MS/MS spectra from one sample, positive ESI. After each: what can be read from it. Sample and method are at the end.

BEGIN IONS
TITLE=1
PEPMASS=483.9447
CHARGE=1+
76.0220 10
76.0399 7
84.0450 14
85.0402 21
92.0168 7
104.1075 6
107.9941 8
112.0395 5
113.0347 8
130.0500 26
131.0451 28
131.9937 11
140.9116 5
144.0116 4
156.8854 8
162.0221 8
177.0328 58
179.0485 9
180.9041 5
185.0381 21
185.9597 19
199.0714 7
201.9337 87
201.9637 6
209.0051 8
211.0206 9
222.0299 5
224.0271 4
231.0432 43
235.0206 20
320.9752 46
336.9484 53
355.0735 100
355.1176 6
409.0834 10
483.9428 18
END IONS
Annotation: Small ions: 130.0500 C5H8NO3+, 113.0347 C4H5N2O2+, 104.1075 C5H14NO+, 85.0402 C3H5N2O+, 84.0450 C4H6NO+, 76.0399 C2H6NO2+. No confident formula. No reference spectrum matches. Eluted at 0.4 min.

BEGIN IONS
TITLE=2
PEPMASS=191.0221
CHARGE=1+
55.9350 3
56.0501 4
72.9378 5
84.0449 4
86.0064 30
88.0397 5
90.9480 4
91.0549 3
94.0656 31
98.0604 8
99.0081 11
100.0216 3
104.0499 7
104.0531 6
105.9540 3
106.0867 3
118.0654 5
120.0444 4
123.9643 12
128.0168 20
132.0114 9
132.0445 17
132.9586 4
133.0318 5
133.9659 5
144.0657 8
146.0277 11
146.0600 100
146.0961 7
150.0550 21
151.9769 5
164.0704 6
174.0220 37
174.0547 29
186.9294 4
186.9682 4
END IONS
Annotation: Small ions: 99.0081 C4H3O3+. No confident formula. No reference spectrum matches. Eluted at 1.0 min.

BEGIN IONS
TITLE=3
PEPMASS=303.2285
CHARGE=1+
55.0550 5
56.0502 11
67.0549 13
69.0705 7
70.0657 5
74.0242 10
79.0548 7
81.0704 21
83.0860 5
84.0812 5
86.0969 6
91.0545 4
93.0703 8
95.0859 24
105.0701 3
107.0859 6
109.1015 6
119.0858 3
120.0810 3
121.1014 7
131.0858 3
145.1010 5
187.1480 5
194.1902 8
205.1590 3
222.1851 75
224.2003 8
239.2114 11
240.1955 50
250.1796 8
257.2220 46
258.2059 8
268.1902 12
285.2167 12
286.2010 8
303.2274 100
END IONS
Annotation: Ion formula probably C15H31N2O4+. Eluted at 2.3 min.
Annotated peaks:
303.2274 C15H31N2O4+ (precursor)
286.2010 C15H28NO4+
285.2167 C15H29N2O3+
268.1902 C15H26NO3+
258.2059 C14H28NO3+
257.2220 C14H29N2O2+
250.1796 C15H24NO2+
240.1955 C14H26NO2+
239.2114 C14H27N2O+
224.2003 C14H26NO+
222.1851 C14H24NO+
205.1590 C14H21O+
194.1902 C13H24N+
187.1480 C14H19+
145.1010 C11H13+
131.0858 C10H11+
121.1014 C9H13+
109.1015 C8H13+
107.0859 C8H11+
95.0859 C7H11+
93.0703 C7H9+
91.0545 C7H7+
86.0969 C5H12N+
84.0812 C5H10N+
83.0860 C6H11+
81.0704 C6H9+
79.0548 C6H7+
74.0242 C2H4NO2+
70.0657 C4H8N+
69.0705 C5H9+
67.0549 C5H7+
56.0502 C3H6N+
55.0550 C4H7+

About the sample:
Species: Golden Syrian hamster
Mass spectrometer: Q Exactive Plus
Sample: health: infected with Leishmania donovani; material: spleen; treatment: antibiotics; method: C8 column, positive mode, Q Exactive Plus
Study: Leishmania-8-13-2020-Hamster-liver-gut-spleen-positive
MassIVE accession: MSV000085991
